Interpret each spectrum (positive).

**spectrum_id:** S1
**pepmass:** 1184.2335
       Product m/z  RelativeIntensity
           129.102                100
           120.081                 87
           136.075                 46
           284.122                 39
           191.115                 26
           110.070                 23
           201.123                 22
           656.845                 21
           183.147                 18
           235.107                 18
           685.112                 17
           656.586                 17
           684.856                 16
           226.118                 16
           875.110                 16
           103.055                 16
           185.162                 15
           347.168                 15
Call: Fragments with one fitting formula: 103.055 C8H7+. Retention 394 s.

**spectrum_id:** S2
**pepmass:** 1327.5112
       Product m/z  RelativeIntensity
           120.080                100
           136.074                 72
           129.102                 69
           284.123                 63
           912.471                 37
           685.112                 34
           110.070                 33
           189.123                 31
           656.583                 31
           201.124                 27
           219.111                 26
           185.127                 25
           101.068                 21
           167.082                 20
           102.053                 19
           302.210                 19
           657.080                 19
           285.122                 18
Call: Fragments with one fitting formula: 102.053 C4H8NO2+. Retention 390 s.

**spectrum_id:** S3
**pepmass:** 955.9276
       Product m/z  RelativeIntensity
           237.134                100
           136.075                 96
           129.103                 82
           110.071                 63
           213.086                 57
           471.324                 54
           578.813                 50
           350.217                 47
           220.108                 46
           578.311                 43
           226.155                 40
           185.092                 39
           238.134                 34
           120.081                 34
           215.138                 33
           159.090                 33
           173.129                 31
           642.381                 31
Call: No annotation. Retention 388 s.

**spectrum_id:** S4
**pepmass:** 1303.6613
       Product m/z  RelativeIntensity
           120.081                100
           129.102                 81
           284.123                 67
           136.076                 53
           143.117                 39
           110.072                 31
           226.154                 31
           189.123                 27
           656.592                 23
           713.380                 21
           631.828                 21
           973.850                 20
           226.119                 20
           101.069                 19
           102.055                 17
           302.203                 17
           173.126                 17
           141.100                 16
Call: Fragments with one fitting formula: 102.055 C4H8NO2+, 101.069 C4H9N2O+. Retention 394 s.

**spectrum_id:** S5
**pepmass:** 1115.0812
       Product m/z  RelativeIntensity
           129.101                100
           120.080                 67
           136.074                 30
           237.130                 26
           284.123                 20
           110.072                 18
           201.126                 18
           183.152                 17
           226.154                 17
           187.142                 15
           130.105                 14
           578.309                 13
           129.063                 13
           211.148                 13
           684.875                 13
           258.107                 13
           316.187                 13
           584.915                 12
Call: Not annotated. Retention 388 s.

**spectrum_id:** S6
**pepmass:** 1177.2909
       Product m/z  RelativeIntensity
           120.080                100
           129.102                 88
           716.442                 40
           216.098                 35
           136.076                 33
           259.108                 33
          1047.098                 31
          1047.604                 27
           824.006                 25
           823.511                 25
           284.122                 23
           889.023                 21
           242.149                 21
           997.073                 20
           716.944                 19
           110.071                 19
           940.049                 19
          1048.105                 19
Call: Not annotated. Retention 395 s.

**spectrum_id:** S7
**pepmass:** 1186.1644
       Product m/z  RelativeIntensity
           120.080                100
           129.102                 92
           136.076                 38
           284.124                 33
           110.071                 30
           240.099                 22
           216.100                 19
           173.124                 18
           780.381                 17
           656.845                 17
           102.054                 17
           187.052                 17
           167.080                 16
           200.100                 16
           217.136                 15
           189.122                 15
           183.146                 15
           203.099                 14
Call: Fragments with one fitting formula: 102.054 C4H8NO2+. Retention 395 s.

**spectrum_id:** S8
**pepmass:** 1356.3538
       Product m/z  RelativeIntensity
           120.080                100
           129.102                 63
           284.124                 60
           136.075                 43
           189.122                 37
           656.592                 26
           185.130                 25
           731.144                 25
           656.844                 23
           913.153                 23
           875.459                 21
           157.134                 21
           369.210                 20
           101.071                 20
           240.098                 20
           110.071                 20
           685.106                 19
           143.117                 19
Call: Fragments with one fitting formula: 101.071 C4H9N2O+. Retention 396 s.

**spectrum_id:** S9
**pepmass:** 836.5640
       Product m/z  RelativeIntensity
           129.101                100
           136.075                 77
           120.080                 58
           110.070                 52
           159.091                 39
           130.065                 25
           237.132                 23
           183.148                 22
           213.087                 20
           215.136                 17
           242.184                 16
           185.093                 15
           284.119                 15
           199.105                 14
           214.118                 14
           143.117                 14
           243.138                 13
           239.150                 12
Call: Fragments with one fitting formula: 130.065 C9H8N+. Possible markers: 130.065 (indole methylene). Retention 388 s.

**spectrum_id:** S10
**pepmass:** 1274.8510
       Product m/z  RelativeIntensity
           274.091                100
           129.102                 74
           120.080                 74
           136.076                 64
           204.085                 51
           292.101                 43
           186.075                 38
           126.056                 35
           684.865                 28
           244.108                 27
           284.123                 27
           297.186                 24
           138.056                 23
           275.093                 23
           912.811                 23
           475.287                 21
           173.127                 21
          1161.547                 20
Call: Fragments with one fitting formula: 138.056 C7H8NO2+. Retention 388 s.

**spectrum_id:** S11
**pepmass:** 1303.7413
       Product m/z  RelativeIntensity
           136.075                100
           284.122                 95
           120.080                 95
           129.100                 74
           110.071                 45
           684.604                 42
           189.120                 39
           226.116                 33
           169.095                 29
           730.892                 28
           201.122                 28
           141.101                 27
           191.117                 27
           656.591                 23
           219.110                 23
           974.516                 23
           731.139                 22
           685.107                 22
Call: Unknown. Retention 389 s.

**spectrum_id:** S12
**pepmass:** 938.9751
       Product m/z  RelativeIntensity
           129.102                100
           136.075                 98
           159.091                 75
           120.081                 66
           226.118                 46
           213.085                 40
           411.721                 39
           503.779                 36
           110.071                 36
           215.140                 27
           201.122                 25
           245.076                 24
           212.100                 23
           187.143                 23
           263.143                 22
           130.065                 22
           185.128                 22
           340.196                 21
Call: Fragments with one fitting formula: 130.065 C9H8N+. Possible markers: 130.065 (indole methylene). Retention 386 s.

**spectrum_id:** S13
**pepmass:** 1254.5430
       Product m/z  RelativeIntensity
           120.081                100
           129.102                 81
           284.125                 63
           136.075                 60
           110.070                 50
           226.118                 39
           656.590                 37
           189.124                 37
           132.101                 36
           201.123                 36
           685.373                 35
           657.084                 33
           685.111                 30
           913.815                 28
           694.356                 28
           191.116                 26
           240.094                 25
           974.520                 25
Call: Unknown. Retention 396 s.

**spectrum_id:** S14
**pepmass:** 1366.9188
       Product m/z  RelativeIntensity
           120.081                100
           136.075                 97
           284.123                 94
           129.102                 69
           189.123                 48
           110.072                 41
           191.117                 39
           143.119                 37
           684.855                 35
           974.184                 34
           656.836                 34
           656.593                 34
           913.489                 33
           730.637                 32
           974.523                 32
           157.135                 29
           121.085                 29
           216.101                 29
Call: Fragments with one fitting formula: 143.119 C7H15N2O+. Retention 396 s.

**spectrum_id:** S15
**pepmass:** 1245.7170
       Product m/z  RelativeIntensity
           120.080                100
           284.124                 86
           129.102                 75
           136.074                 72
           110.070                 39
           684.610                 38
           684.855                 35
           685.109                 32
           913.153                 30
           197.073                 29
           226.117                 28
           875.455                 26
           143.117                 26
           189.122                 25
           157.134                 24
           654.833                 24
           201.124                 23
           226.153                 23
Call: Fragments with one fitting formula: 157.134 C8H17N2O+. Retention 398 s.

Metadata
Species: Homo sapiens
MS platform: maXis
Method: aqueous extract, maXis
Material: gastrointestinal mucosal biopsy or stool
Project: Human dataset
MassIVE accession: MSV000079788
